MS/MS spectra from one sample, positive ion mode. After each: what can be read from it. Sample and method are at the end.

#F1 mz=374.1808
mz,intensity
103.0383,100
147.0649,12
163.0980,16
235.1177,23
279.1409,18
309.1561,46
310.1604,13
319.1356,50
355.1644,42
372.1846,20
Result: Small ions: 103.0383 C4H7O3+. It comes off at 143 s.

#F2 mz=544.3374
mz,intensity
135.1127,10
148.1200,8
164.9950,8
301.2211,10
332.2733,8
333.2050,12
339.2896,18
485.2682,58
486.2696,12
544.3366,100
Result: Tentative composition C26H52NNaO7P+. It comes off at 360 s.

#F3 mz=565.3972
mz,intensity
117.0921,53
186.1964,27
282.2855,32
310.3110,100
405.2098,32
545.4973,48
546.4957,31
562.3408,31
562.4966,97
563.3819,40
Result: Not annotated. It comes off at 513 s.

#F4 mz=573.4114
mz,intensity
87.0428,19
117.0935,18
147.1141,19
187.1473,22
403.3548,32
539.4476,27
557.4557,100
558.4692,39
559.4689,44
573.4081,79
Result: Small ions: 87.0428 C4H7O2+. It comes off at 521 s.

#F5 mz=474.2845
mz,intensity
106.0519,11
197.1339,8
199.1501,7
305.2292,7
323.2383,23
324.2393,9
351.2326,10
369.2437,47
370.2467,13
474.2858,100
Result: Ion C27H40NO6+, likely [M+H]+ of C27H39NO6; structure open. (p = 0.90). It comes off at 242 s.
Ranked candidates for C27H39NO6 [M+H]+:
- CC(CCC(=O)NC(CO)C(=O)O)C1CCC2C3CCC4=CC(=O)CCC4(C)C3CC(=O)C12C (in silico): 19%
- something else: 81%
Peaks:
- 323.2383: C23H31O+
- 351.2326: C24H31O2+
- 369.2437: C24H33O3+
- 474.2858: C27H40NO6+ precursor

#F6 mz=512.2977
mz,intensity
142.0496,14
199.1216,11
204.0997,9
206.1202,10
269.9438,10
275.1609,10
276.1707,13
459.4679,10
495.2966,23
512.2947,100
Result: Ion formula C28H43NNaO6+; adduct and structure open. This ion alone may not settle the call. It comes off at 268 s.

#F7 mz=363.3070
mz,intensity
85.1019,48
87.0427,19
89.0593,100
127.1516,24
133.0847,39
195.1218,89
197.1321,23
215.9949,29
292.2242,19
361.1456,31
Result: Small ions: 89.0593 C4H9O2+, 85.1019 C6H13+. Possible markers: 89.0593 (polyethylene glycol unit). It comes off at 398 s.

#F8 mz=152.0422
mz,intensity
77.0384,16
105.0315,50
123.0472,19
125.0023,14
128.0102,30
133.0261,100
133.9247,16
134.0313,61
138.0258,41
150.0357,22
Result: Precursor loses H2O to 134.0313. It comes off at 86 s.

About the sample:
Organism: Homo sapiens
Acquired on: maXis
Study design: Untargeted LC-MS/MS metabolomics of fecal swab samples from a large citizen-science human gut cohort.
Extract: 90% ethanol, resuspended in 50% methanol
Material: feces
Clinical group: unhealthy (not otherwise specified)
Title: AmericanGut3K dataset
Accession: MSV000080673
